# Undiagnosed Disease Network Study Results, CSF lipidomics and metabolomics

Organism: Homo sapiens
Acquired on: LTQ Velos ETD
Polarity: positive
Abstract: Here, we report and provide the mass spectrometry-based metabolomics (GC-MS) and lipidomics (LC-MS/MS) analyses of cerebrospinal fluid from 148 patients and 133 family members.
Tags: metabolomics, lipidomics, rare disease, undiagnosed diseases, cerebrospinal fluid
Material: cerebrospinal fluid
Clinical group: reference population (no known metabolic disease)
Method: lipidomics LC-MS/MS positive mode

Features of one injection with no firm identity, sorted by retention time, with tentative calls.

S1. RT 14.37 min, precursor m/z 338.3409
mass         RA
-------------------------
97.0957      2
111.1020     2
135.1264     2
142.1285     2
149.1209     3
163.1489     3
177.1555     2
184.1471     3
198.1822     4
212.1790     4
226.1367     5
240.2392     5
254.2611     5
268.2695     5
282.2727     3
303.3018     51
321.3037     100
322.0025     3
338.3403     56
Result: Best ion formula, uncertain: C22H44NO+. A better scan would help confirm this.

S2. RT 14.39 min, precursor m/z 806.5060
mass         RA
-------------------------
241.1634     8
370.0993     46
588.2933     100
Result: Ion C48H69N3NaO6+, likely [M+Na]+ of C48H69N3O6; structure open. Class: Benzene and substituted derivatives. A better scan would help confirm this.
Structure candidates for C48H69N3O6 [M+Na]+, most likely first: Irganox 3114, CC(C)(C)c1cc(Cn2c(=O)n(Cc3cc(C(C)(C)C)c(O)c(C(C)(C)C)c3)c(=O)n(Cc3cc(C(C)(C)C)c(O)c(C(C)(C)C)c3)c2=O)cc(C(C)(C)C)c1O (0.30); other (0.70)

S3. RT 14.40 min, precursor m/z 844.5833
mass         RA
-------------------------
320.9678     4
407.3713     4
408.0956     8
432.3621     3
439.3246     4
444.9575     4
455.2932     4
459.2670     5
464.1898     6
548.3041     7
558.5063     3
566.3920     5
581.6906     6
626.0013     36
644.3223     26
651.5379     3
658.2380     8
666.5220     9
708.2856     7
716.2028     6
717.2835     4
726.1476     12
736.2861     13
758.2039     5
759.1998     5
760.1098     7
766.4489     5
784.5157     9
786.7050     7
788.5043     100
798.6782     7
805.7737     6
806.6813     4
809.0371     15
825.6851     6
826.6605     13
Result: Best ion formula, uncertain: C49H83NO8P+. A better scan would help confirm this. Much of the strong signal is not assigned to this ion.

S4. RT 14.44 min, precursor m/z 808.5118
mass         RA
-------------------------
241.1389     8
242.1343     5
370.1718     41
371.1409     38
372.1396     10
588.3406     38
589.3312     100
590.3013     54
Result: Best ion formula, uncertain: C48H69N3NaO6+. What was isolated is the M+2 isotope of that ion.

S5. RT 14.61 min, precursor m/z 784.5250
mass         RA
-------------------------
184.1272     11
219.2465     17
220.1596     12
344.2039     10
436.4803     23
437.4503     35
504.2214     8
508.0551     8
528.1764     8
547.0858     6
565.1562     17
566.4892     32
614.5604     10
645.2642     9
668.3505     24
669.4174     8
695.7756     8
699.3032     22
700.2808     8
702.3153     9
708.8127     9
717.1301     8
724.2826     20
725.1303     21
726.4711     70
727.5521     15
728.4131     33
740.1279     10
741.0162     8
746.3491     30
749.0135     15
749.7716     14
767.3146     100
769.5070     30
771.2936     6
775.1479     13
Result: Best ion formula, uncertain: C48H70N3O6+. Another ion of the same compound would help confirm this.

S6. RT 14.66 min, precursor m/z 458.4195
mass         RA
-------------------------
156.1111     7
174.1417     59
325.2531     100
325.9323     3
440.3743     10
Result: Best ion formula, uncertain: C27H56NO4+. A better scan would help confirm this.

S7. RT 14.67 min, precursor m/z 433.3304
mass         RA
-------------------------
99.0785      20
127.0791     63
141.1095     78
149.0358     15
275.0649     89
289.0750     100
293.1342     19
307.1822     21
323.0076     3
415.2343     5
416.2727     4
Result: Best ion formula, uncertain: C27H45O4+. A better scan would help confirm this. Much of the strong signal is not assigned to this ion.

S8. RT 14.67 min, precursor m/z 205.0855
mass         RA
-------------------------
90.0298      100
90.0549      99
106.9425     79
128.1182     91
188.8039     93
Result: Best ion formula, uncertain: C12H13O3+. A better scan would help confirm this.
